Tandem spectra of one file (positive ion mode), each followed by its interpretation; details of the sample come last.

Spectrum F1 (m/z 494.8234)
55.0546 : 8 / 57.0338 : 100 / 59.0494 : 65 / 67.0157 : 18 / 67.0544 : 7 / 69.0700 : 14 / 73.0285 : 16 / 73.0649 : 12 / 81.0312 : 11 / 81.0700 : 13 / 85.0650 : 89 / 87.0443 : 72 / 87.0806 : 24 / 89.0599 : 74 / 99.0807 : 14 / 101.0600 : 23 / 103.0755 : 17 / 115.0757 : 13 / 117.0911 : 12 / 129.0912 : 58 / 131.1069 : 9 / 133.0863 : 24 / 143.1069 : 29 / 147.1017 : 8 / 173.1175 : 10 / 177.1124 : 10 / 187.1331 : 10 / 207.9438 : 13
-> Low-mass fragments fit 133.0863 C6H13O3+, 131.1069 C7H15O2+, 115.0757 C6H11O2+, 101.0600 C5H9O2+, 99.0807 C6H11O+, 89.0599 C4H9O2+, 87.0806 C5H11O+, 87.0443 C4H7O2+, 85.0650 C5H9O+, 81.0700 C6H9+, 73.0649 C4H9O+, 73.0285 C3H5O2+, 69.0700 C5H9+, 67.0544 C5H7+, 59.0494 C3H7O+, 57.0338 C3H5O+, 55.0546 C4H7+. Often a marker: 133.0863 (polyethylene glycol unit), 89.0599 (polyethylene glycol unit); isomers are possible. Elutes at 18.0 min.

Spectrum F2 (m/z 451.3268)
53.0025 : 4 [C3HO+] / 55.0545 : 5 [C4H7+] / 57.0338 : 100 [C3H5O+] / 57.0702 : 9 [C4H9+] / 59.0494 : 45 [C3H7O+] / 69.0701 : 7 [C5H9+] / 71.0856 : 10 [C5H11+] / 73.0284 : 4 [C3H5O2+] / 81.0701 : 11 [C6H9+] / 85.0650 : 30 [C5H9O+] / 85.1014 : 6 [C6H13+] / 87.0443 : 16 [C4H7O2+] / 87.0806 : 11 [C5H11O+] / 89.0599 : 38 [C4H9O2+] / 99.0806 : 12 [C6H11O+] / 101.0600 : 14 [C5H9O2+] / 103.0756 : 11 [C5H11O2+] / 115.0756 : 8 [C6H11O2+] / 117.0914 : 3 / 129.0913 : 11 [C7H13O2+] / 133.0862 : 8 [C6H13O3+] / 133.1012 : 3 / 143.1069 : 14 [C8H15O2+] / 157.1228 : 5 [C9H17O2+] / 187.1330 : 4 / 274.1229 : 8 / 433.1667 : 3 / 437.1491 : 7
-> Best ion formula, uncertain: C23H47O8+. Elutes at 18.0 min.
Chance of each structure for C23H46O8 [M+H]+: C=COC(C)COC(C)COC(C)COC(C)COC(C)COC(C)COC(C)CO, p=0.14 | CCC(C)C(=O)OC(C)COC(C)COC(C)COC(C)COC(C)COC(C)CO, p=0.09 | CCC(C)C(=O)OCC(C)OCC(C)OCC(C)OCC(C)OCC(C)OCC(C)O, p=0.06 | CC(O)COC(C)COC(C)COC(C)COC(C)COC(C)COCC1CCCO1, p=0.05 | something else, p=0.66

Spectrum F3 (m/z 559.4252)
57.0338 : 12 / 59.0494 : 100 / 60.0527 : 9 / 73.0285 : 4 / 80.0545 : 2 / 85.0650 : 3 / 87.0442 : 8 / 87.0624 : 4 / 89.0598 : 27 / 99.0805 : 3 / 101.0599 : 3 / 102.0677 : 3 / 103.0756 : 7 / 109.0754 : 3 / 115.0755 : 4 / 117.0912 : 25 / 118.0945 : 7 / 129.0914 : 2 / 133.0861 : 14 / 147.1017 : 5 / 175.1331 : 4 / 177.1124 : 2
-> [M+NH4]+ of C27H56O10, probably PPG (9), CC(O)COC(C)COC(C)COC(C)COC(C)COC(C)COC(C)COC(C)COC(C)CO. Likely class: Organooxygen compounds. The selected precursor is its M+1 isotope peak. Elutes at 18.0 min.

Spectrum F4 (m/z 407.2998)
55.0546 : 3 / 57.0338 : 84 [C3H5O+] / 57.0702 : 27 [C4H9+] / 59.0494 : 37 [C3H7O+] / 69.0700 : 7 [C5H9+] / 71.0857 : 28 [C5H11+] / 73.0650 : 5 [C4H9O+] / 81.0701 : 9 [C6H9+] / 83.0857 : 3 / 85.0651 : 3 / 85.1014 : 21 [C6H13+] / 87.0443 : 6 [C4H7O2+] / 89.0599 : 100 [C4H9O2+] / 97.0649 : 4 / 99.0807 : 12 [C6H11O+] / 99.1171 : 4 / 107.0858 : 3 / 109.1014 : 5 [C8H13+] / 115.0756 : 10 [C6H11O2+] / 117.0914 : 4 / 119.0856 : 3 / 121.0399 : 5 / 121.1018 : 3 / 133.0862 : 26 [C6H13O3+] / 139.0507 : 3 / 157.1228 : 10 [C9H17O2+] / 272.9825 : 4 / 389.1735 : 4
-> Likely formula C21H42O7 ([M+H]+, ion C21H43O7+). Likely class: Organooxygen compounds. This scan alone may not settle the call. Elutes at 18.1 min.
Chance of each structure for C21H42O7 [M+H]+: C=CCOCC(C)OCC(C)OCC(C)OCC(C)OCC(C)OCC(C)O, p=0.44 | something else, p=0.56

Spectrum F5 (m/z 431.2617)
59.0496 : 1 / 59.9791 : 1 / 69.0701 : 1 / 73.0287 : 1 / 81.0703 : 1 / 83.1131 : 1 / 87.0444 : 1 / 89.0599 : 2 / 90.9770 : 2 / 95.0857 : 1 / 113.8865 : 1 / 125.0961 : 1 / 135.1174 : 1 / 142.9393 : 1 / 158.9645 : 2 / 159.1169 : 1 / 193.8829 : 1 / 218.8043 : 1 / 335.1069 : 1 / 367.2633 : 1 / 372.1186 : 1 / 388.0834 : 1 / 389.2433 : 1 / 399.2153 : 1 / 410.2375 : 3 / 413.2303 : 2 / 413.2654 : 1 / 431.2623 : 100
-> Low-mass fragments fit 159.1169 C12H15+, 135.1174 C10H15+, 95.0857 C7H11+, 89.0599 C4H9O2+, 87.0444 C4H7O2+, 81.0703 C6H9+, 73.0287 C3H5O2+, 69.0701 C5H9+, 59.0496 C3H7O+. Often a marker: 89.0599 (polyethylene glycol unit); isomers are possible. Elutes at 18.1 min.

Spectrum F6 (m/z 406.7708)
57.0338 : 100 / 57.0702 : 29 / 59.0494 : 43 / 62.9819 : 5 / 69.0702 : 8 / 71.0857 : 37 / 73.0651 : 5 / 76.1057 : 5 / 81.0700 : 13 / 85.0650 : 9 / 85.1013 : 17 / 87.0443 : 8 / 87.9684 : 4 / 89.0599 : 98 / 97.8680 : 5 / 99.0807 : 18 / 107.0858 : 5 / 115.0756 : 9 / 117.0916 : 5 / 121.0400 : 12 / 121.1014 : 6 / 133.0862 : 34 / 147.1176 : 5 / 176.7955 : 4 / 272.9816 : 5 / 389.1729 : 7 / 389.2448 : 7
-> Low-mass fragments fit 133.0862 C6H13O3+, 121.1014 C9H13+, 115.0756 C6H11O2+, 99.0807 C6H11O+, 89.0599 C4H9O2+, 87.0443 C4H7O2+, 85.1013 C6H13+, 85.0650 C5H9O+, 81.0700 C6H9+, 73.0651 C4H9O+, 71.0857 C5H11+, 69.0702 C5H9+, 59.0494 C3H7O+, 57.0702 C4H9+, 57.0338 C3H5O+. Often a marker: 133.0862 (polyethylene glycol unit), 89.0599 (polyethylene glycol unit); isomers are possible. Elutes at 18.2 min.

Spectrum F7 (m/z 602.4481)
55.0546 : 10 [C4H7+] / 57.0702 : 15 [C4H9+] / 59.0494 : 17 [C3H7O+] / 73.0285 : 2 / 73.0650 : 5 [C4H9O+] / 83.0858 : 6 [C6H11+] / 85.0648 : 2 / 87.0443 : 6 [C4H7O2+] / 87.0806 : 5 [C5H11O+] / 89.0599 : 100 [C4H9O2+] / 101.0600 : 3 / 101.0964 : 33 [C6H13O+] / 103.0756 : 7 [C5H11O2+] / 117.0912 : 4 / 129.0911 : 3 / 131.1069 : 7 [C7H15O2+] / 133.0861 : 6 [C6H13O3+] / 145.1226 : 29 [C8H17O2+] / 147.1017 : 4 [C7H15O3+] / 189.1490 : 4 / 203.1647 : 3
-> [M+NH4]+ of C29H60O11; a weak lead is CCCCCOCCOCCOCCOCCOCCOCCOCCOCCOCCOCCOCCCC or something close to it. Likely class: Organooxygen compounds. Elutes at 18.2 min.

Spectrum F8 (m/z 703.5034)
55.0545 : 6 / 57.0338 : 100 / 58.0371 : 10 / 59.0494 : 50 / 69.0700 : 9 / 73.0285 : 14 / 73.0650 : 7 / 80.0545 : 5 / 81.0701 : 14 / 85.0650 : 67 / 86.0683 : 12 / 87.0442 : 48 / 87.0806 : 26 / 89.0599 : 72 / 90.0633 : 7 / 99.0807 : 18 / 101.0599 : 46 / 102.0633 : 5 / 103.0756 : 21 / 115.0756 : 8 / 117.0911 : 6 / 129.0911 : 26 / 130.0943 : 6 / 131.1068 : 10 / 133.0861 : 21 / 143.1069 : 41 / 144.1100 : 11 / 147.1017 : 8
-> Tentative formulas, best first: C37H72N2O8P+ (score 0.13, explains 90%). Low-mass fragments fit 143.1069 C8H15O2+, 115.0756 C6H11O2+, 103.0756 C5H11O2+, 101.0599 C5H9O2+, 99.0807 C6H11O+, 89.0599 C4H9O2+, 87.0806 C5H11O+, 87.0442 C4H7O2+, 85.0650 C5H9O+, 81.0701 C6H9+, 73.0650 C4H9O+, 73.0285 C3H5O2+, 69.0700 C5H9+, 59.0494 C3H7O+, 57.0338 C3H5O+, 55.0545 C4H7+. Often a marker: 89.0599 (polyethylene glycol unit); isomers are possible. Elutes at 18.3 min.

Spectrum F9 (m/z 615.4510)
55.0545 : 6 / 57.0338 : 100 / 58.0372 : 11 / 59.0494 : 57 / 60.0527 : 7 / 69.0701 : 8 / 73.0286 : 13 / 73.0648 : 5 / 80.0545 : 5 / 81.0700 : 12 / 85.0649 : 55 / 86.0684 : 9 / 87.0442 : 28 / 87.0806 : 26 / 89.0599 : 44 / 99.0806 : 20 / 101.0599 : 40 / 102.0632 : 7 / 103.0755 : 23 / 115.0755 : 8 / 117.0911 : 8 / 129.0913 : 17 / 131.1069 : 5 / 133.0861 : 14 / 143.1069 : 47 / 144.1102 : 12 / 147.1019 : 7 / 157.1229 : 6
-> Low-mass fragments fit 157.1229 C9H17O2+, 147.1019 C7H15O3+, 131.1069 C7H15O2+, 129.0913 C7H13O2+, 101.0599 C5H9O2+, 99.0806 C6H11O+, 89.0599 C4H9O2+, 87.0806 C5H11O+, 87.0442 C4H7O2+, 85.0649 C5H9O+, 81.0700 C6H9+, 73.0286 C3H5O2+, 69.0701 C5H9+, 59.0494 C3H7O+, 57.0338 C3H5O+, 55.0545 C4H7+. Often a marker: 89.0599 (polyethylene glycol unit); isomers are possible. Elutes at 18.3 min.

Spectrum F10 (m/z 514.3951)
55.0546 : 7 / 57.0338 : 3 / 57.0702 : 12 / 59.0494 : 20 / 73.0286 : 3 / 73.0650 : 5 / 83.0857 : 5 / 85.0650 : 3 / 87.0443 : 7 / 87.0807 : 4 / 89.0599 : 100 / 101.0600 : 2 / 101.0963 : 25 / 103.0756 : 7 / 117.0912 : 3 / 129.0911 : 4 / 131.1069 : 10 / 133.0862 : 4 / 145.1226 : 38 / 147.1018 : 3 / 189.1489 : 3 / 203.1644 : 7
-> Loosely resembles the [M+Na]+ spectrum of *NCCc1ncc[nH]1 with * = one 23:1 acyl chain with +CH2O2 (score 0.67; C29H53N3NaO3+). Low-mass fragments fit 145.1226 C8H17O2+, 131.1069 C7H15O2+, 103.0756 C5H11O2+, 101.0963 C6H13O+, 89.0599 C4H9O2+, 87.0443 C4H7O2+, 83.0857 C6H11+, 59.0494 C3H7O+, 57.0702 C4H9+, 55.0546 C4H7+. Often a marker: 89.0599 (polyethylene glycol unit); isomers are possible. Elutes at 18.4 min.

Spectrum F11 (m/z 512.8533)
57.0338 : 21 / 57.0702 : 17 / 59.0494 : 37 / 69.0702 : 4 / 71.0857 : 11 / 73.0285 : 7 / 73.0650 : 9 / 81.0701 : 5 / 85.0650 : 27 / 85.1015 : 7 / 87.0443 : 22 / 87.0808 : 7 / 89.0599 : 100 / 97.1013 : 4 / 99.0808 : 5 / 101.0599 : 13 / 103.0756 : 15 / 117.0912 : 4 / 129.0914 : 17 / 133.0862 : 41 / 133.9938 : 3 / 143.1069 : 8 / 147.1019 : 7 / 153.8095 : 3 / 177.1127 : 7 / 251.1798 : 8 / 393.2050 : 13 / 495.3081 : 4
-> Low-mass fragments fit 147.1019 C7H15O3+, 129.0914 C7H13O2+, 103.0756 C5H11O2+, 101.0599 C5H9O2+, 99.0808 C6H11O+, 89.0599 C4H9O2+, 87.0808 C5H11O+, 87.0443 C4H7O2+, 85.1015 C6H13+, 85.0650 C5H9O+, 81.0701 C6H9+, 73.0650 C4H9O+, 73.0285 C3H5O2+, 71.0857 C5H11+, 59.0494 C3H7O+, 57.0702 C4H9+, 57.0338 C3H5O+. Often a marker: 89.0599 (polyethylene glycol unit); isomers are possible. Elutes at 18.4 min.

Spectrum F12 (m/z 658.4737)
53.0025 : 2 / 55.0546 : 2 / 57.0338 : 100 [C3H5O+] / 59.0494 : 35 [C3H7O+] / 69.0700 : 4 [C5H9+] / 73.0285 : 6 [C3H5O2+] / 73.0649 : 3 / 81.0700 : 8 [C6H9+] / 85.0649 : 17 [C5H9O+] / 87.0442 : 11 [C4H7O2+] / 87.0806 : 10 [C5H11O+] / 89.0598 : 34 [C4H9O2+] / 99.0806 : 19 [C6H11O+] / 101.0599 : 22 [C5H9O2+] / 101.0962 : 4 / 103.0755 : 12 [C5H11O2+] / 115.0755 : 10 [C6H11O2+] / 117.0911 : 5 [C6H13O2+] / 129.0912 : 6 [C7H13O2+] / 131.1068 : 3 / 133.0860 : 12 [C6H13O3+] / 143.1069 : 18 [C8H15O2+] / 147.1017 : 5 [C7H15O3+] / 157.1226 : 16 [C9H17O2+]
-> Likely formula C32H64O12 ([M+NH4]+, ion C32H68NO12+). Likely class: Organooxygen compounds. Elutes at 18.4 min.

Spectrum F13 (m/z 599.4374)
57.0338 : 11 [C3H5O+] / 59.0494 : 100 [C3H7O+] / 87.0442 : 2 / 89.0599 : 5 [C4H9O2+] / 99.0806 : 3 / 115.0755 : 4 [C6H11O2+] / 117.0912 : 21 [C6H13O2+] / 175.1331 : 3
-> [M+H]+ of C30H62O11; a weak lead is CC(O)COC(C)COC(C)COC(C)COC(C)COCC(C)OCC(C)OCC(C)OCC(C)OCC(C)O or something close to it. Likely class: Organooxygen compounds. Elutes at 18.4 min.
Chance of each structure for C30H62O11 [M+H]+: PPG (10), CC(O)COC(C)COC(C)COC(C)COC(C)COC(C)COC(C)COC(C)COC(C)COC(C)CO, p=0.30 | CC(O)COC(C)COC(C)COC(C)COC(C)COCC(C)OCC(C)OCC(C)OCC(C)OCC(C)O, p=0.13 | something else, p=0.57

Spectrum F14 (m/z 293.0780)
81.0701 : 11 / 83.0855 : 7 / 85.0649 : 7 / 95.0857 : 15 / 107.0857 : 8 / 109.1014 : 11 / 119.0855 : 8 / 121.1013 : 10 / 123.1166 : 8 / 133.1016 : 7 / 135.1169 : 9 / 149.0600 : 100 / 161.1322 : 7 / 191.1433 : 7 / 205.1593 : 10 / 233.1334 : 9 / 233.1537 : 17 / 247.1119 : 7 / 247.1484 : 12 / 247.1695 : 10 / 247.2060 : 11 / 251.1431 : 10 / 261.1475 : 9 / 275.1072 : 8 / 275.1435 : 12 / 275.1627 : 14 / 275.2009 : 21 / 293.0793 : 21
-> Best ion formula, uncertain: C16H14NaO4+. Elutes at 18.4 min.

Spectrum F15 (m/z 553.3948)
57.0338 : 100 [C3H5O+] / 59.0494 : 47 [C3H7O+] / 69.0700 : 5 [C5H9+] / 73.0285 : 7 [C3H5O2+] / 73.0649 : 7 [C4H9O+] / 81.0312 : 3 / 81.0701 : 13 [C6H9+] / 85.0649 : 28 [C5H9O+] / 87.0443 : 14 [C4H7O2+] / 87.0806 : 17 [C5H11O+] / 89.0599 : 38 [C4H9O2+] / 99.0806 : 16 [C6H11O+] / 101.0599 : 28 [C5H9O2+] / 101.0964 : 4 [C6H13O+] / 103.0394 : 4 / 103.0755 : 14 [C5H11O2+] / 115.0756 : 11 [C6H11O2+] / 117.0913 : 6 [C6H13O2+] / 129.0915 : 8 [C7H13O2+] / 133.0862 : 9 [C6H13O3+] / 143.1069 : 17 [C8H15O2+] / 147.1018 : 7 [C7H15O3+] / 157.1226 : 8 [C9H17O2+] / 177.1124 : 4 / 402.1101 : 7 / 473.3363 : 5 / 510.1577 : 6 / 535.3071 : 3
-> Best ion formula, uncertain: C28H57O10+. This ion alone may not settle the call. Elutes at 18.4 min.

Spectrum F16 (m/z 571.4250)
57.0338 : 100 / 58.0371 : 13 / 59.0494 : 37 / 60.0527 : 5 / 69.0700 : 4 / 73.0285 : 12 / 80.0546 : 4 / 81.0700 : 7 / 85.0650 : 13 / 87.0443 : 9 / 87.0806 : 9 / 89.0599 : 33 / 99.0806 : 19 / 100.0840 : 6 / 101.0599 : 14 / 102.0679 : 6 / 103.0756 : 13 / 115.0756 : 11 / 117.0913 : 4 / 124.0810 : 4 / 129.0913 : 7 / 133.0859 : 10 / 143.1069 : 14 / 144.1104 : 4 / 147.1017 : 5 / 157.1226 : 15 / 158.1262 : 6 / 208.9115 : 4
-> Low-mass fragments fit 143.1069 C8H15O2+, 129.0913 C7H13O2+, 115.0756 C6H11O2+, 103.0756 C5H11O2+, 101.0599 C5H9O2+, 89.0599 C4H9O2+, 87.0806 C5H11O+, 87.0443 C4H7O2+, 85.0650 C5H9O+, 81.0700 C6H9+, 73.0285 C3H5O2+, 59.0494 C3H7O+, 57.0338 C3H5O+. Often a marker: 89.0599 (polyethylene glycol unit); isomers are possible. Elutes at 18.5 min.

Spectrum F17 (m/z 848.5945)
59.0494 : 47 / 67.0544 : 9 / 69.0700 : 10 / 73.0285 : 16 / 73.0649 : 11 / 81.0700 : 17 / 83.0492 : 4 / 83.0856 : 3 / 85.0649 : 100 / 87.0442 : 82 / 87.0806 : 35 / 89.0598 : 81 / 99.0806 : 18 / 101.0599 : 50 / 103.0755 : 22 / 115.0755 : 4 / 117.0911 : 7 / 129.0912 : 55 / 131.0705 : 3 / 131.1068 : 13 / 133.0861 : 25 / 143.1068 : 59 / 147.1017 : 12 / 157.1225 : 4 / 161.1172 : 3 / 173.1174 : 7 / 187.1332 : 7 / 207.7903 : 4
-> Low-mass fragments fit 89.0598 C4H9O2+, 87.0442 C4H7O2+, 81.0700 C6H9+, 73.0285 C3H5O2+, 69.0700 C5H9+, 67.0544 C5H7+, 59.0494 C3H7O+. Often a marker: 89.0598 (polyethylene glycol unit); isomers are possible. Elutes at 18.5 min.

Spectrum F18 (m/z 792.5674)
55.0545 : 10 [C4H7+] / 57.0701 : 14 [C4H9+] / 59.0494 : 12 [C3H7O+] / 73.0285 : 3 / 73.0649 : 6 [C4H9O+] / 83.0857 : 5 [C6H11+] / 85.0650 : 2 / 87.0442 : 8 [C4H7O2+] / 87.0806 : 4 [C5H11O+] / 89.0599 : 100 [C4H9O2+] / 101.0600 : 3 / 101.0963 : 29 [C6H13O+] / 103.0755 : 6 [C5H11O2+] / 117.0912 : 4 [C6H13O2+] / 129.0911 : 3 / 131.1068 : 7 [C7H15O2+] / 133.0861 : 11 [C6H13O3+] / 145.1225 : 26 [C8H17O2+] / 147.1019 : 3 / 177.1124 : 2 / 189.1490 : 3 / 203.1645 : 2
-> Best ion formula, uncertain: C38H82NO15+. Elutes at 18.5 min.

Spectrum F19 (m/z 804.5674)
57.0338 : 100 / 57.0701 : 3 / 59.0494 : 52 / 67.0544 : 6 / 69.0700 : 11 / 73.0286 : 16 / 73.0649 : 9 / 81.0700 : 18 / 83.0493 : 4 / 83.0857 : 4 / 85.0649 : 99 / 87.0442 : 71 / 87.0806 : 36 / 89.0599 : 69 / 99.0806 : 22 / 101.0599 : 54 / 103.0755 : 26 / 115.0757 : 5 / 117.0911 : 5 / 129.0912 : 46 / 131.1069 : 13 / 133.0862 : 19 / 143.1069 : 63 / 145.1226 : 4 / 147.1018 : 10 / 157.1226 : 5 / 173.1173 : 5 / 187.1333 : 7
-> Low-mass fragments fit 131.1069 C7H15O2+, 101.0599 C5H9O2+, 89.0599 C4H9O2+, 87.0442 C4H7O2+, 81.0700 C6H9+, 73.0286 C3H5O2+, 69.0700 C5H9+, 67.0544 C5H7+, 59.0494 C3H7O+, 57.0338 C3H5O+. Often a marker: 89.0599 (polyethylene glycol unit); isomers are possible. Elutes at 18.5 min.

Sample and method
MS platform: Q Exactive HF
Run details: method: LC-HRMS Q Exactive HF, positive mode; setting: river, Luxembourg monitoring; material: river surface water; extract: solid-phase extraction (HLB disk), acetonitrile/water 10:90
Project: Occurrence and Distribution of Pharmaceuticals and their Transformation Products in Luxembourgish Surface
